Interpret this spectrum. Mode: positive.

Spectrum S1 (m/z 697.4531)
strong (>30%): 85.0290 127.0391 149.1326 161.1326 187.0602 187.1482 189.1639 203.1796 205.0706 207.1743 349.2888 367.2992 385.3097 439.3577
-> C38H65O11+; most likely C38H64O11 as [M+H]+. No structure assigned. Estimated probability 0.79. tR 5.9 min.
Annotated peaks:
  m/z 85.0290 C4H5O2+
  m/z 127.0391 C6H7O3+
  m/z 149.1326 C11H17+
  m/z 161.1326 C12H17+
  m/z 187.0602 C8H11O5+
  m/z 187.1482 C14H19+
  m/z 189.1639 C14H21+
  m/z 203.1796 C15H23+
  m/z 205.0706 C8H13O6+
  m/z 207.1743 C14H23O+
  m/z 349.2888 C26H37+
  m/z 367.2992 C26H39O+
  m/z 385.3097 C26H41O2+
  m/z 439.3577 C30H47O2+
Ranked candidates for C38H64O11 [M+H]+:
  0.29 CC(=O)OCC1OC(OC2CC3C(C)(C)C(O)CCC3(C)C3CCC45CC4(CCC5C(C)CC(O)C(O)C(C)(C)O)C23C)C(O)C(O)C1O
  0.06 CC(=O)OCC1OC(OC2C(O)C(O)C3(C)C(CCC4(C)C3CCC3C(C(C)(O)CC=CC(C)(C)O)CCC34C)C2(C)C)C(O)C(O)C1O
  0.65 other

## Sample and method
Organism: Asplenium musifolium
Instrument: Orbitrap Fusion
Sample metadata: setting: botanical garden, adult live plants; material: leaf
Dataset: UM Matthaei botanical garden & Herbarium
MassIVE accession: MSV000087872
